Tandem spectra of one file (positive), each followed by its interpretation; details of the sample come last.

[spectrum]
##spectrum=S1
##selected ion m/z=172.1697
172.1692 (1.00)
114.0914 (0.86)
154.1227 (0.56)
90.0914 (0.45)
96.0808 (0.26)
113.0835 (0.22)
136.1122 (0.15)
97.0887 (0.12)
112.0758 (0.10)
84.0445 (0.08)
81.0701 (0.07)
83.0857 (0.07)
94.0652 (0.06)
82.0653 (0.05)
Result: Ion C10H22NO+, likely [M+H]+ of C10H21NO; structure open. Estimated probability 0.90. tR 53 s.
Assigned peaks: 172.1692 = C10H22NO+ (precursor); 114.0914 = C6H12NO+ (C4H10 lost); 90.0914 = C4H12NO+ (C6H10 lost); 83.0857 = C6H11+ (C4H11NO lost); 82.0653 = C5H8N+ (C5H14O lost); 81.0701 = C6H9+ (C4H13NO lost)

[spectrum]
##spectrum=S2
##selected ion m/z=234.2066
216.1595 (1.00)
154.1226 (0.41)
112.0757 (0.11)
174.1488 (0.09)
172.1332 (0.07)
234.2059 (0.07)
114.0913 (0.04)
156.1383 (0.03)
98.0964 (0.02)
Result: The ion is C12H28NO3+. A better scan would help confirm this. Some main peaks are unassigned, so the spectrum may be mixed. tR 59 s.

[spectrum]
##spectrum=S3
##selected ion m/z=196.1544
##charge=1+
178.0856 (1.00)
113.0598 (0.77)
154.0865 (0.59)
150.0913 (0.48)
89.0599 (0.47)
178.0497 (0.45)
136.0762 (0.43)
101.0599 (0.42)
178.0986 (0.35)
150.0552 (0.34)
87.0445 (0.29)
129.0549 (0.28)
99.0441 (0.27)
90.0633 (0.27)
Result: Ion formula probably C8H22NO4+. A better scan would help confirm this. tR 62 s.

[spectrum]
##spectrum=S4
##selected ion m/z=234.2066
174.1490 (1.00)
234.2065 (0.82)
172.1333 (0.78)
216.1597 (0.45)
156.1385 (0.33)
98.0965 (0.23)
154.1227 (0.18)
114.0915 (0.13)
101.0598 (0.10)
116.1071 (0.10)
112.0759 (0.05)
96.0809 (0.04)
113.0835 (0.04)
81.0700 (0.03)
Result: Ion C12H28NO3+, likely [M+H]+ of C12H27NO3; structure open. Estimated probability 0.75. tR 65 s.
Assigned peaks: 234.2065 = C12H28NO3+ (precursor); 174.1490 = C9H20NO2+ (C3H8O lost); 172.1333 = C9H18NO2+ (C3H10O lost); 156.1385 = C9H18NO+ (C3H10O2 lost); 154.1227 = C9H16NO+ (C3H12O2 lost); 116.1071 = C6H14NO+ (C6H14O2 lost); 114.0915 = C6H12NO+ (C6H16O2 lost); 112.0759 = C6H10NO+ (C6H18O2 lost); 101.0598 = C5H9O2+ (C7H19NO lost); 98.0965 = C6H12N+ (C6H16O3 lost); 96.0809 = C6H10N+ (C6H18O3 lost)

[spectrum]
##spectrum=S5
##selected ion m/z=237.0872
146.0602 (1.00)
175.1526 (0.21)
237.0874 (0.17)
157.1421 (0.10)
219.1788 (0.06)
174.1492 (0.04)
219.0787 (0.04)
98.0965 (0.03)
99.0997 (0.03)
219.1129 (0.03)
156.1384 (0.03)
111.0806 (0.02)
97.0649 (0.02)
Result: The ion is C11H13N2O4+. A better scan would help confirm this. Estimated probability 0.97. tR 66 s.
Chance of each structure for C11H12N2O4 [M+H]+: 0.31 3-(3-hydroxy-2-oxo-2,3-dihydro-1H-indol-3-yl)-alanine, NC(CC1(O)C(=O)Nc2ccccc21)C(=O)O; 0.05 O=C(O)C(Cc1c[nH]c2ccc(O)cc12)NO; 0.04 Formylkynurenine, NC(CC(=O)c1ccccc1NC=O)C(=O)O; 0.60 none of these
Assigned peaks: 237.0874 = C11H13N2O4+ (precursor); 146.0602 = C9H8NO+ (C2H5NO3 lost)

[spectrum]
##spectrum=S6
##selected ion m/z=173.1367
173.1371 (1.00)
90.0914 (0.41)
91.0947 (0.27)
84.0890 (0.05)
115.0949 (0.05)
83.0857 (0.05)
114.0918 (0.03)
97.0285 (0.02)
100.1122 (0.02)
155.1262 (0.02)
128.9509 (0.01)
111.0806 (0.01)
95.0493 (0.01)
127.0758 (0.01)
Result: The ion is C9H18NO2+. What was isolated is the M+1 isotope of that ion. Estimated probability 0.98. tR 68 s.

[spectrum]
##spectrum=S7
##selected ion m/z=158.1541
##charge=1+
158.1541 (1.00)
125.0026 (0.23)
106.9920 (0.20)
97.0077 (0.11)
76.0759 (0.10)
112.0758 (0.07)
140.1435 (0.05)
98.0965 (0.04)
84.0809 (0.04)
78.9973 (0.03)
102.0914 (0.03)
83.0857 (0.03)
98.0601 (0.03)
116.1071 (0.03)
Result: Ion C9H20NO+, likely [M+H]+ of C9H19NO; structure open. tR 72 s.

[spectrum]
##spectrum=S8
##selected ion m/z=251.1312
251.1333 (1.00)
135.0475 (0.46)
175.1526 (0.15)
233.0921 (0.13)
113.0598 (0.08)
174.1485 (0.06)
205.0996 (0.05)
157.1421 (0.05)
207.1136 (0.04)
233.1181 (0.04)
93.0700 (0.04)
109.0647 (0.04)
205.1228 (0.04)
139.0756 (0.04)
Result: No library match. Formula: undetermined. Small ions: 93.0700 C7H9+. tR 73 s.

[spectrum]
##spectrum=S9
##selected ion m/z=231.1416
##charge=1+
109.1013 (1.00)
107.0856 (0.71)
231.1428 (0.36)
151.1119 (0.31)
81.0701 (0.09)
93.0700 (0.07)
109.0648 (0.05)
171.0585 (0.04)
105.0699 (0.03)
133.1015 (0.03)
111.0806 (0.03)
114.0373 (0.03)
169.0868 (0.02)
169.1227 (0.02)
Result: The ion is C12H23O2S+. A better scan would help confirm this. Estimated probability 0.97. tR 74 s.
Assigned peaks: 231.1428 = C12H23O2S+ (precursor); 151.1119 = C10H15O+ (C2H8OS lost); 109.1013 = C8H13+ (C4H10O2S lost); 109.0648 = C7H9O+ (C5H14OS lost); 107.0856 = C8H11+ (C4H12O2S lost); 93.0700 = C7H9+ (C5H14O2S lost); 81.0701 = C6H9+ (C6H14O2S lost)

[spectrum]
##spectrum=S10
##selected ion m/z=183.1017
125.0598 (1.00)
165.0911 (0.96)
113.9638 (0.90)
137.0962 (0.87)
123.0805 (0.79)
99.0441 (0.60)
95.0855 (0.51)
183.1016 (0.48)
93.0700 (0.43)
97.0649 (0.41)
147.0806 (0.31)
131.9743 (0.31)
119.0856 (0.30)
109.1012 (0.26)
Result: Ion C10H15O3+, likely [M+H]+ of C10H14O3; structure open. Estimated probability 0.83. tR 77 s.
Assigned peaks: 183.1016 = C10H15O3+ (precursor); 165.0911 = C10H13O2+ (H2O lost); 147.0806 = C10H11O+ (2 H2O lost); 137.0962 = C9H13O+ (CH2O2 lost); 125.0598 = C7H9O2+ (C3H6O lost); 123.0805 = C8H11O+ (C2H4O2 lost); 119.0856 = C9H11+ (CH2O2 + H2O lost); 109.1012 = C8H13+ (C2H2O3 lost); 99.0441 = C5H7O2+ (C5H8O lost); 97.0649 = C6H9O+ (C4H6O2 lost); 95.0855 = C7H11+ (C3H4O3 lost); 93.0700 = C7H9+ (C3H6O3 lost)

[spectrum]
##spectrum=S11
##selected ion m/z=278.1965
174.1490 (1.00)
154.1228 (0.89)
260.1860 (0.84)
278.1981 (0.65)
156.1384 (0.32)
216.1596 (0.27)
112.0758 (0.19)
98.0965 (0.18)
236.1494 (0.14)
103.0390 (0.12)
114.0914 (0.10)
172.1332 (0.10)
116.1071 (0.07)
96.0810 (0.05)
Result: Ion C13H28NO5+, likely [M+H]+ of C13H27NO5; structure open. A better scan would help confirm this. Estimated probability 0.77. tR 78 s.
Assigned peaks: 278.1981 = C13H28NO5+ (precursor); 260.1860 = C13H26NO4+ (H2O lost); 236.1494 = C10H22NO5+ (C3H6 lost); 216.1596 = C11H22NO3+ (C2H6O2 lost); 174.1490 = C9H20NO2+ (C4H8O3 lost); 172.1332 = C9H18NO2+ (C4H10O3 lost); 156.1384 = C9H18NO+ (C4H10O4 lost); 116.1071 = C6H14NO+ (C7H14O4 lost); 114.0914 = C6H12NO+ (C7H16O4 lost); 112.0758 = C6H10NO+ (C7H18O4 lost); 103.0390 = C4H7O3+ (C9H21NO2 lost); 98.0965 = C6H12N+ (C7H16O5 lost); 96.0810 = C6H10N+ (C7H18O5 lost)

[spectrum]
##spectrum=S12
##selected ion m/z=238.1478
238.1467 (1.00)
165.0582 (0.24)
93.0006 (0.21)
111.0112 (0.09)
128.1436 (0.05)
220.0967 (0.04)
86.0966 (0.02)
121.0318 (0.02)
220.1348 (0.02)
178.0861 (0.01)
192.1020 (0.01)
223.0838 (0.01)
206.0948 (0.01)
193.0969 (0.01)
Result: Reads as calcium adduct ion (CaC12H24NO+). Estimated probability 0.51. tR 78 s.

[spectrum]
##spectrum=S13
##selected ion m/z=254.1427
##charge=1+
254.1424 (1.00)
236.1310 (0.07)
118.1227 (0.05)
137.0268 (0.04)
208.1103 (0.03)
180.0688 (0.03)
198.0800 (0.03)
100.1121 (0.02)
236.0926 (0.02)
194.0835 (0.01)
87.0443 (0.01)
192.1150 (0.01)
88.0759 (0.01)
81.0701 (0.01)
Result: Ion C10H24NO4S+, likely [M+H]+ of C10H23NO4S; structure open. Estimated probability 0.78. tR 79 s.
Chance of each structure for C10H23NO4S [M+H]+: 0.16 CCCCN(CCO)CCCCS(=O)(=O)O (in silico); 0.84 none of these
Assigned peaks: 254.1424 = C10H24NO4S+ (precursor); 236.1310 = C10H22NO3S+ (H2O lost); 198.0800 = C6H16NO4S+ (C4H8 lost); 180.0688 = C6H14NO3S+ (C4H10O lost); 137.0268 = C4H9O3S+ (C6H15NO lost); 118.1227 = C6H16NO+ (C4H8O3S lost); 100.1121 = C6H14N+ (C4H10O4S lost); 88.0759 = C4H10NO+ (C6H14O3S lost); 87.0443 = C4H7O2+ (C6H17NO2S lost); 81.0701 = C6H9+ (C4H15NO4S lost)

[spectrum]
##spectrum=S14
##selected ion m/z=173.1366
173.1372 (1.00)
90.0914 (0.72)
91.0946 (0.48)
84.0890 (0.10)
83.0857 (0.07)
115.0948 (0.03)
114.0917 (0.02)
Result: The ion is C9H18NO2+. What was isolated is the M+1 isotope of that ion. Estimated probability 0.98. tR 80 s.

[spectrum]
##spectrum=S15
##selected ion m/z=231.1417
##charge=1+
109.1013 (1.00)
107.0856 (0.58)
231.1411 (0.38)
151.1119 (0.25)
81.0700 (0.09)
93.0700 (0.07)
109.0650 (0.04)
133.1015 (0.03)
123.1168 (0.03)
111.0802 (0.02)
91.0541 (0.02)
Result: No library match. Candidate ion formulas, none certain: C12H23O2S+ 0.58. If C12H23O2S+: peaks explained: 151.1119 C10H15O+, 109.1013 C8H13+, 107.0856 C8H11+, 93.0700 C7H9+, 81.0700 C6H9+. tR 80 s.

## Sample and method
Source given for the study: environmental samples
Acquired on: Q Exactive
Study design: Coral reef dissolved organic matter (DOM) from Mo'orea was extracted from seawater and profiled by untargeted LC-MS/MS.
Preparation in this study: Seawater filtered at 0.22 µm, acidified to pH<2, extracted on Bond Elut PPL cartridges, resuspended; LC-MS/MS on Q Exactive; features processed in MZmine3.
Method: Q Exactive LC-MS/MS, PPL extract
Setting: coral reef, Mo'orea
Material: seawater DOM (PPL extract)
Title: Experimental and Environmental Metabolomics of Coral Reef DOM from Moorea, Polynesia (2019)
